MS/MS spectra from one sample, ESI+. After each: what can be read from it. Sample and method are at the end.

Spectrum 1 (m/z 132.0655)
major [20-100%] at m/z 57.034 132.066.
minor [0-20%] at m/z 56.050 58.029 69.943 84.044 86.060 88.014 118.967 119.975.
Composition C5H10NO3+; not identified further. A better scan would help confirm this. Estimated probability 0.94. Eluted at 1191 s.
Peak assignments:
  m/z 132.066 C5H10NO3+ (precursor)
  m/z 86.060 C4H8NO+
  m/z 84.044 C4H6NO+
  m/z 58.029 C2H4NO+
  m/z 57.034 C3H5O+
  m/z 56.050 C3H6N+
Chance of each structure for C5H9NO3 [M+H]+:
  [2-(hydroxymethyl)-4,5-dihydro-1,3-oxazol-4-yl]methanol, OCC1=NC(CO)CO1: 18%
  2-(hydroxymethyl)-3,4-dihydro-2H-pyrrole-3,4-diol, OCC1N=CC(O)C1O: 8%
  [4-(hydroxymethyl)-5H-1,3-oxazol-4-yl]methanol, OCC1(CO)COC=N1: 4%
  none of these: 70%

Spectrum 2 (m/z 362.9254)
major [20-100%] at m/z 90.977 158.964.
Reads as salt cluster ion (C5H5O10Na6+). Estimated probability 0.94. Eluted at 1223 s.

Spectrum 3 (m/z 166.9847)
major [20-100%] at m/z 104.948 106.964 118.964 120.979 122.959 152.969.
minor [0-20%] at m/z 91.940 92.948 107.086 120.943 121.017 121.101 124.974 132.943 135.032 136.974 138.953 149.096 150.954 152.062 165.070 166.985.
Reads as inorganic or metal-containing ion. Estimated probability 0.80. Eluted at 1217 s.

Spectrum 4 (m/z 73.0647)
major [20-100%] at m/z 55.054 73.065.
C4H9O+; most likely C4H8O as [M+H]+. No structure assigned. Estimated probability 0.95. Eluted at 1217 s.
Peak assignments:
  m/z 73.065 C4H9O+ (precursor)
  m/z 55.054 C4H7+
Chance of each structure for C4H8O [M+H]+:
  Butanone, CCC(C)=O: 47%
  2-methylpropanal, CC(C)C=O: 11%
  none of these: 42%

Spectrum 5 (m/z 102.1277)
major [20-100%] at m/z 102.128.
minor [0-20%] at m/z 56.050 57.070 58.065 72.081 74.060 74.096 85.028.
Likely Triethylamine, CCN(CC)CC (C6H15N, [M+H]+). Class: Organonitrogen compounds. Estimated probability 0.76. Eluted at 1205 s.
Peak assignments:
  m/z 102.128 C6H16N+ (precursor)
  m/z 74.096 C4H12N+
  m/z 72.081 C4H10N+
  m/z 58.065 C3H8N+
  m/z 57.070 C4H9+
Chance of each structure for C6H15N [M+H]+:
  Triethylamine, CCN(CC)CC: 76%
  none of these: 24%

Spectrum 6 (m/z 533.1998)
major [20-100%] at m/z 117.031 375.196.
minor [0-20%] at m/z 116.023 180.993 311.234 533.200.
C26H38NaO6S2+; most likely C26H38O6S2 as [M+Na]+. No structure assigned. Estimated probability 0.83. Eluted at 1210 s.
Peak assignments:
  m/z 533.200 C26H38NaO6S2+ (precursor)
  m/z 311.234 C20H32NaO+
  m/z 180.993 C6H6NaO3S+
  m/z 117.031 C6H6NaO+
  m/z 116.023 C6H5NaO+•
Chance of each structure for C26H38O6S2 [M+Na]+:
  CCCCCCCCCCCCCC(S(=O)(=O)Oc1ccccc1)S(=O)(=O)Oc1ccccc1 (in silico): 14%
  none of these: 86%

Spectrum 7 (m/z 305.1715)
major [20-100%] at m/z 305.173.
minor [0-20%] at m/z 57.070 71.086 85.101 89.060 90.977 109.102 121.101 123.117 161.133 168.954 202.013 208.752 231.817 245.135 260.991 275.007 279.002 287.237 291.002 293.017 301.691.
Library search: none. No confident formula. Low-mass fragments fit 161.133 C12H17+, 123.117 C9H15+, 121.101 C9H13+, 109.102 C8H13+, 89.060 C4H9O2+, 85.101 C6H13+, 71.086 C5H11+, 57.070 C4H9+. Commonly read as 89.060 (polyethylene glycol unit), though other structures fit. Eluted at 1196 s.

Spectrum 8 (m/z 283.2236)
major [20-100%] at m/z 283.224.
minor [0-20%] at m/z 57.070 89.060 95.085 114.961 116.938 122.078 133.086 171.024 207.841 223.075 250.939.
Composition C15H32NaO3+; not identified further. This ion alone may not settle the call. Eluted at 1221 s.

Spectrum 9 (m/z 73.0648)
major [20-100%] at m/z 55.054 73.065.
C4H9O+; most likely C4H8O as [M+H]+. No structure assigned. Class: Organooxygen compounds. Estimated probability 0.95. Eluted at 1194 s.
Peak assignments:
  m/z 73.065 C4H9O+ (precursor)
  m/z 55.054 C4H7+
Chance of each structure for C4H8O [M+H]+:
  Butanone, CCC(C)=O: 47%
  2-methylpropanal, CC(C)C=O: 11%
  none of these: 42%

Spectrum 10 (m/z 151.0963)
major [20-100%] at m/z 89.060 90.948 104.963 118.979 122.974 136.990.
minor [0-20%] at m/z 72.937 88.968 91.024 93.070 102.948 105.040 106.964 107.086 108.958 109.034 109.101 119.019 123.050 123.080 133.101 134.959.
C6H15O4+; most likely C6H14O4 as [M+H]+. No structure assigned. Some main peaks are unassigned, so the spectrum may be mixed. Eluted at 1195 s.

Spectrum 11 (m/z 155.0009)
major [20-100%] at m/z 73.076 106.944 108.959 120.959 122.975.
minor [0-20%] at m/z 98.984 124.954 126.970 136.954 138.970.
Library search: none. No confident formula. Neutral losses: CH4O to 122.975, C2H6O to 108.959. Eluted at 1203 s.

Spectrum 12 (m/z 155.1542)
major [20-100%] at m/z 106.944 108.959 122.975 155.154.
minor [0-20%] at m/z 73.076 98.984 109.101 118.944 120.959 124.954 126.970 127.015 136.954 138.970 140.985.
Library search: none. No confident formula. Low-mass fragments fit 109.101 C8H13+, 73.076 C3H9N2+. Eluted at 1202 s.

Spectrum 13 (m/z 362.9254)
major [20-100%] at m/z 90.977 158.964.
Reads as salt cluster ion (C5H5O10Na6+). Estimated probability 0.94. Eluted at 1201 s.

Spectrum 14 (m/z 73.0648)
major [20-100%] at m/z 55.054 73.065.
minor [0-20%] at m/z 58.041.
C4H9O+; most likely C4H8O as [M+H]+. No structure assigned. Class: Organooxygen compounds. Estimated probability 0.95. Eluted at 1205 s.
Peak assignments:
  m/z 73.065 C4H9O+ (precursor)
  m/z 55.054 C4H7+
Chance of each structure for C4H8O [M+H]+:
  Butanone, CCC(C)=O: 47%
  2-methylpropanal, CC(C)C=O: 11%
  none of these: 42%

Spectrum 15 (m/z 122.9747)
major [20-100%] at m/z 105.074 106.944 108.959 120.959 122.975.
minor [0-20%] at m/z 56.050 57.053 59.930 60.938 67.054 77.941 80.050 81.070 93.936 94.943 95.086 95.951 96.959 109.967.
Reads as inorganic or metal-containing ion. Estimated probability 0.80. Eluted at 1203 s.

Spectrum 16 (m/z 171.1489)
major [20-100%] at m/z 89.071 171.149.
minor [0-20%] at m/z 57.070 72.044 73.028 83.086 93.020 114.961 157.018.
Likely 3-Cyclohexyl-1,1-dimethylurea, CN(C)C(=O)NC1CCCCC1 (C9H18N2O, [M+H]+). Estimated probability 0.73. Eluted at 1203 s.
Peak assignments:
  m/z 171.149 C9H19N2O+ (precursor)
  m/z 89.071 C3H9N2O+
  m/z 83.086 C6H11+
  m/z 72.044 C3H6NO+
  m/z 57.070 C4H9+
Chance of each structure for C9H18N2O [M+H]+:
  3-Cyclohexyl-1,1-dimethylurea, CN(C)C(=O)NC1CCCCC1: 73%
  none of these: 27%

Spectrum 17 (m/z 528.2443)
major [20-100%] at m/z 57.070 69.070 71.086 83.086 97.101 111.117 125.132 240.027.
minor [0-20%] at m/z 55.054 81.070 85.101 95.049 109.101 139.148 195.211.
Ion formula probably C26H42NO6S2+. Estimated probability 0.51. Eluted at 1210 s.
Peak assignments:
  m/z 195.211 C14H27+
  m/z 139.148 C10H19+
  m/z 125.132 C9H17+
  m/z 111.117 C8H15+
  m/z 109.101 C8H13+
  m/z 97.101 C7H13+
  m/z 95.049 C6H7O+
  m/z 85.101 C6H13+
  m/z 83.086 C6H11+
  m/z 81.070 C6H9+
  m/z 71.086 C5H11+
  m/z 69.070 C5H9+
  m/z 57.070 C4H9+
  m/z 55.054 C4H7+

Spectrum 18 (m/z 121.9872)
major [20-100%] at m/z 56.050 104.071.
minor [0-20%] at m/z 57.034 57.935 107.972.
Reads as inorganic or metal-containing ion. A better scan would help confirm this. Estimated probability 0.73. Eluted at 1220 s.

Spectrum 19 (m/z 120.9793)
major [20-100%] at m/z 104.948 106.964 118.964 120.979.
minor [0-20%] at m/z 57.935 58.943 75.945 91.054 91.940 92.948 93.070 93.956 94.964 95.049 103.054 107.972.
Reads as inorganic or metal-containing ion. Estimated probability 0.80. Eluted at 1198 s.

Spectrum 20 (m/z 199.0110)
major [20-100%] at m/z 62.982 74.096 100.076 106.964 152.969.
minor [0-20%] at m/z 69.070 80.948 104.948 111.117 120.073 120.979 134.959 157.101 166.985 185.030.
Reads as inorganic or metal-containing ion. Estimated probability 0.80. Eluted at 1201 s.

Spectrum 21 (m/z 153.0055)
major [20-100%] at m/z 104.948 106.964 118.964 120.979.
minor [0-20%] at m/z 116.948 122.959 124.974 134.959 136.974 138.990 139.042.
Reads as inorganic or metal-containing ion. Estimated probability 0.80. Eluted at 1222 s.

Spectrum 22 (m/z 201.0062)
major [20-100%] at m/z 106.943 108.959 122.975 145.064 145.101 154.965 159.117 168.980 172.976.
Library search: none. No confident formula. Neutral losses: C2H4 to 172.976, CH4O to 168.980, C2H6O to 154.965. Eluted at 1192 s.

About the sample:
Mass spectrometer: Q Exactive HF
Material: river surface water
Extract: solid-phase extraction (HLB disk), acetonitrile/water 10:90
Method: LC-HRMS Q Exactive HF, positive mode
Setting: river, Luxembourg monitoring
Study: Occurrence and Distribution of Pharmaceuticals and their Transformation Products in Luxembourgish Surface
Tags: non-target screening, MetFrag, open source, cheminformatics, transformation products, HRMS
